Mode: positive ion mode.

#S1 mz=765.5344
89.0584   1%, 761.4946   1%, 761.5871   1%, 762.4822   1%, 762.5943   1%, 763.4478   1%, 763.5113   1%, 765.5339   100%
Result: Ion formula probably C38H78NaO13+. This ion alone may not settle the call. Retention time: 413 s.

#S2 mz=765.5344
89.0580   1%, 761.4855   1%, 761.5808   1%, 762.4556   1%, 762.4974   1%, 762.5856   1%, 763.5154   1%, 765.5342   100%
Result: Ion formula probably C38H78NaO13+. This ion alone may not settle the call. Retention time: 413 s.

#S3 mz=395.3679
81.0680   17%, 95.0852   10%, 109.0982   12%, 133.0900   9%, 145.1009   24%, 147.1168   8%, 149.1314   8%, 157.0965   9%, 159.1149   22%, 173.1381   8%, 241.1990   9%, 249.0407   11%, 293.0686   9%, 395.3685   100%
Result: Ion formula probably C29H47+. Retention time: 414 s.

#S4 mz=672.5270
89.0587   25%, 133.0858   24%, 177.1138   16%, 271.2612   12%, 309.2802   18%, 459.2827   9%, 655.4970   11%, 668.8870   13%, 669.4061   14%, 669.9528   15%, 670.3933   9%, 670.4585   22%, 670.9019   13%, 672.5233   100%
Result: Ion formula probably C34H74NO11+. Retention time: 416 s.

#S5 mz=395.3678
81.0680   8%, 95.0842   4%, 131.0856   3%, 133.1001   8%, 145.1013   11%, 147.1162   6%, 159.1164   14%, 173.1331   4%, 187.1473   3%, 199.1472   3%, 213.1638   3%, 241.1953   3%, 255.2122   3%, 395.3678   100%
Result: Ion formula probably C29H47+. Likely class: Steroids and steroid derivatives. Retention time: 418 s.
Peak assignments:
395.3678 = C29H47+ (precursor)
241.1953 = C18H25+
213.1638 = C16H21+
199.1472 = C15H19+
187.1473 = C14H19+
173.1331 = C13H17+
159.1164 = C12H15+
147.1162 = C11H15+
145.1013 = C11H13+
133.1001 = C10H13+
131.0856 = C10H11+
Chance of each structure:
Ikshusterol, CCC(CCC(C)C1CCC2C3C(O)C=C4CC(O)CCC4(C)C3CCC12C)C(C)C as [M+H-2H2O]+ (0.19)
Stigmast-4-ene-3,6-diol, CCC(CCC(C)C1CCC2C3CC(O)C4=CC(O)CCC4(C)C3CCC12C)C(C)C as [M+H-2H2O]+ (0.04)
CCC(CCC(C)C1CCC2C3C=CC4=CC=CCC4(C)C3CCC12C)C(C)C as [M+H]+ (0.04)
something else (0.73)

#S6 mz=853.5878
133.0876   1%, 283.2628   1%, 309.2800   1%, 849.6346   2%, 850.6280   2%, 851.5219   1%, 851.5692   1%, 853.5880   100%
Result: Ion formula probably C42H86NaO15+. This ion alone may not settle the call. Retention time: 418 s.

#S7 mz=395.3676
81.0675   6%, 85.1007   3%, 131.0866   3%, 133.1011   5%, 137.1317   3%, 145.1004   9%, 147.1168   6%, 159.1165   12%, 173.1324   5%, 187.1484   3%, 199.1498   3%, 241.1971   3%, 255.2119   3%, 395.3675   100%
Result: Ion formula probably C29H47+. Retention time: 419 s.
Peak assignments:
395.3675 = C29H47+ (precursor)
187.1484 = C14H19+
173.1324 = C13H17+
159.1165 = C12H15+
147.1168 = C11H15+
145.1004 = C11H13+
137.1317 = C10H17+
133.1011 = C10H13+
85.1007 = C6H13+
Chance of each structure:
Ikshusterol, CCC(CCC(C)C1CCC2C3C(O)C=C4CC(O)CCC4(C)C3CCC12C)C(C)C as [M+H-2H2O]+ (0.19)
Stigmast-4-ene-3,6-diol, CCC(CCC(C)C1CCC2C3CC(O)C4=CC(O)CCC4(C)C3CCC12C)C(C)C as [M+H-2H2O]+ (0.04)
CCC(CCC(C)C1CCC2C3C=CC4=CC=CCC4(C)C3CCC12C)C(C)C as [M+H]+ (0.04)
something else (0.73)

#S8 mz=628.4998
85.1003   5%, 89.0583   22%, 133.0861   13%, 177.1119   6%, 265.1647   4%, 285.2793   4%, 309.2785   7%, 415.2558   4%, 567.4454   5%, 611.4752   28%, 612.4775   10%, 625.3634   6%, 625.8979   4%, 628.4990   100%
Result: Ion formula C32H70NO10+; adduct and structure open. This scan alone may not settle the call. Retention time: 424 s.

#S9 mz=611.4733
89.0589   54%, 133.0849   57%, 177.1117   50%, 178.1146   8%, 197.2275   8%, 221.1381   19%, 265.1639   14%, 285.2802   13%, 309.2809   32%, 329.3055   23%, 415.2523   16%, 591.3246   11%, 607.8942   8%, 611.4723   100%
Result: Tentatively CCCCCCCCCCCCCCOCCOCCOCCOCCOCCOCCOCCOCCOCCO or a related isomer (C32H66O10, [M+H]+). Retention time: 424 s.
Peak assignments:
611.4723 = C32H67O10+ (precursor)
415.2523 = C18H39O10+
329.3055 = C20H41O3+
265.1639 = C12H25O6+
221.1381 = C10H21O5+
177.1117 = C8H17O4+
133.0849 = C6H13O3+
89.0589 = C4H9O2+
Chance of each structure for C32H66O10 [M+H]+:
CCCCCCCCCCCCCCOCCOCCOCCOCCOCCOCCOCCOCCOCCO (0.68)
something else (0.32)

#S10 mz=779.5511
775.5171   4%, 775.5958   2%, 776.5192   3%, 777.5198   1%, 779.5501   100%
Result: Ion formula probably C39H80NaO13+. This ion alone may not settle the call. Retention time: 424 s.

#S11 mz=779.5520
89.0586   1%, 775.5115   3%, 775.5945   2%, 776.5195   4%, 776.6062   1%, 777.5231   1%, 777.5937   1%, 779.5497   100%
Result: Ion formula probably C39H80NaO13+. This ion alone may not settle the call. Retention time: 425 s.

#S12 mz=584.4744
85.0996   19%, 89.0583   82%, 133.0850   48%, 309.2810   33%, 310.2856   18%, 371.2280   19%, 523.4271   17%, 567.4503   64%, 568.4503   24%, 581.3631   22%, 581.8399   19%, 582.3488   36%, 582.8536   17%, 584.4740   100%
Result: Ion C30H66NO9+, likely [M+NH4]+ of C30H62O9; structure open. Retention time: 426 s.

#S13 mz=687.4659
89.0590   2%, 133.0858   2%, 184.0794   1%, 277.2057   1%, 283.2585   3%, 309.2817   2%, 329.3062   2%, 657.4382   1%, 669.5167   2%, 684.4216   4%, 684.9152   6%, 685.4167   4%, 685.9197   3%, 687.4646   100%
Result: Low-mass fragments fit 133.0858 C6H13O3+, 89.0590 C4H9O2+. Possible markers: 133.0858 (polyethylene glycol unit), 89.0590 (polyethylene glycol unit). Retention time: 432 s.

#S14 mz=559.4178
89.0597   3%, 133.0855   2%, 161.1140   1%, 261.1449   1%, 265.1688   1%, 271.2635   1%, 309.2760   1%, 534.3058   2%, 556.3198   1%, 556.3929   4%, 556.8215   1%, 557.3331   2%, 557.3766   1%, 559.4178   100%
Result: Ion formula probably C29H60NaO8+. This scan alone may not settle the call. Retention time: 432 s.

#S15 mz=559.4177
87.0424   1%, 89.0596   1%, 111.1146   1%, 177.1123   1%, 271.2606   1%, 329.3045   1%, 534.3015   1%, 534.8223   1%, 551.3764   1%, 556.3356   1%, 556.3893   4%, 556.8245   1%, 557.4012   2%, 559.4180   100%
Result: Ion formula probably C29H60NaO8+. This scan alone may not settle the call. Retention time: 433 s.

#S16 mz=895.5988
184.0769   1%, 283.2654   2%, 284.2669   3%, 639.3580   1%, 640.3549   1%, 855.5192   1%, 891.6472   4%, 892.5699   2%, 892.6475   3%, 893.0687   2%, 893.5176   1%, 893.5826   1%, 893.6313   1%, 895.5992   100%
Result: Ion formula probably C44H88NaO16+. This ion alone may not settle the call. Retention time: 434 s.

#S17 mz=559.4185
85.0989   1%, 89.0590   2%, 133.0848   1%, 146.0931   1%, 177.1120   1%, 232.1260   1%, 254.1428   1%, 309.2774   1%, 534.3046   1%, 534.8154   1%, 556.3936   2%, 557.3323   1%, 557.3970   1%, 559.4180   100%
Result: Ion formula probably C29H60NaO8+. This scan alone may not settle the call. Retention time: 434 s.

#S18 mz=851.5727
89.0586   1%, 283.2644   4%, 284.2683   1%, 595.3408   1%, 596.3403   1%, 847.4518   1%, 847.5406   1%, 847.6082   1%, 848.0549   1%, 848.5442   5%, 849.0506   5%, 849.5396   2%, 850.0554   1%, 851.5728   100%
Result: Ion formula probably C42H84NaO15+. This ion alone may not settle the call. Retention time: 434 s.

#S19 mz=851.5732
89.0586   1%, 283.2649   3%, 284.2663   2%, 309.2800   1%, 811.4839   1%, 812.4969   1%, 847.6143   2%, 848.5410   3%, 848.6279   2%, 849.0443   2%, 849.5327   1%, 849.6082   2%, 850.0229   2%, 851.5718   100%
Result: Ion formula probably C42H84NaO15+. This ion alone may not settle the call. Retention time: 436 s.

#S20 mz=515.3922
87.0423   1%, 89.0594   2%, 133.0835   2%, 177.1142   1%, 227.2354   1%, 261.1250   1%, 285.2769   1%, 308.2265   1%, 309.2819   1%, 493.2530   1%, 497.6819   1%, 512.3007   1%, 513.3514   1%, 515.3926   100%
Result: Ion formula probably C27H56NaO7+. This scan alone may not settle the call. Retention time: 436 s.

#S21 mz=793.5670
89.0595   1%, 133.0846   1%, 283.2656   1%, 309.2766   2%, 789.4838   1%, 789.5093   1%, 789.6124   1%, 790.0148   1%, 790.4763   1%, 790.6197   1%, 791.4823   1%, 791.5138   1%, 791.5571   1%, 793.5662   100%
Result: Ion formula probably C44H83NaO8P+. This ion alone may not settle the call. Retention time: 436 s.

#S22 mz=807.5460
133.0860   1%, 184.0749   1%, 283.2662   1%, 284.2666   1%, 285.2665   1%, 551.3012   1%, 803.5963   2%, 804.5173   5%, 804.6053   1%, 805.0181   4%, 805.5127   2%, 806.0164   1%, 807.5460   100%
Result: Ion formula probably C40H80NaO14+. This ion alone may not settle the call. Retention time: 437 s.

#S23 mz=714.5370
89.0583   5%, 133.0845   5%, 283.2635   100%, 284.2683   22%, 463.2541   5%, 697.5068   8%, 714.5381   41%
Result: [M+NH4]+ of C36H72O12; probably CCCCCCCCCCCCCCCC(=O)OCCOCCOCCOCCOCCOCCOCCOCCOCCOCCO or a near isomer. Likely class: Fatty Acyls. Retention time: 439 s.
Peak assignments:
714.5381 = C36H76NO12+ (precursor)
697.5068 = C36H73O12+ loss of NH3
283.2635 = C18H35O2+
Chance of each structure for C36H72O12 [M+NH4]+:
CCCCCCCCCCCCCCCC(=O)OCCOCCOCCOCCOCCOCCOCCOCCOCCOCCO (0.72)
something else (0.28)

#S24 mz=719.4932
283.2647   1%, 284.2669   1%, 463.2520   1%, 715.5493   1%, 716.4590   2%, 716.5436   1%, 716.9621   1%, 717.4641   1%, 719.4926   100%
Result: Ion formula probably C36H72NaO12+. This scan alone may not settle the call. Retention time: 439 s.

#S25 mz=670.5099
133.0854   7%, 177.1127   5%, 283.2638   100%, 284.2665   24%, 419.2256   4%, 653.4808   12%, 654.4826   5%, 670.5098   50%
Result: Ion formula probably C34H72NO11+. This ion alone may not settle the call. Retention time: 440 s.
Peak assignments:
670.5098 = C34H72NO11+ (precursor)
653.4808 = C34H69O11+ loss of NH3
283.2638 = C18H35O2+
177.1127 = C8H17O4+
133.0854 = C6H13O3+

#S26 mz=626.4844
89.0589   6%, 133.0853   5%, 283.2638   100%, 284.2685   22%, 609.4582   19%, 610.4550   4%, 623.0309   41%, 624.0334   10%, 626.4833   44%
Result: Tentatively CCCCCCCCCCCCCCCC(=O)OCCOCCOCCOCCOCCOCCOCCOCCO or a related isomer (C32H64O10, [M+NH4]+). Retention time: 442 s.
Peak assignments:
626.4833 = C32H68NO10+ (precursor)
609.4582 = C32H65O10+ loss of NH3
283.2638 = C18H35O2+
133.0853 = C6H13O3+
89.0589 = C4H9O2+
Chance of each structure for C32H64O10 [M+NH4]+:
CCCCCCCCCCCCCCCC(=O)OCCOCCOCCOCCOCCOCCOCCOCCO (0.70)
something else (0.30)

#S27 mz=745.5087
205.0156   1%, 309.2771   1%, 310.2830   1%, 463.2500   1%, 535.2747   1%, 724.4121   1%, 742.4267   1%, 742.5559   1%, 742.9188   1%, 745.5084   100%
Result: Ion formula C38H74NaO12+; adduct and structure open. This scan alone may not settle the call. Retention time: 445 s.

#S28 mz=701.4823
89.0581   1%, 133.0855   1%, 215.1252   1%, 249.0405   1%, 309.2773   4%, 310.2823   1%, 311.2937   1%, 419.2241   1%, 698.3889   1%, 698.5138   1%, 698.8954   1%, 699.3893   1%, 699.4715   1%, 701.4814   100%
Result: Ion formula probably C36H70NaO11+. Retention time: 446 s.

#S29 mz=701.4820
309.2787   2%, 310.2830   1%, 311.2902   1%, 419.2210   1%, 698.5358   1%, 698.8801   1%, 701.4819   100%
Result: Ion formula probably C36H70NaO11+. This scan alone may not settle the call. Retention time: 446 s.
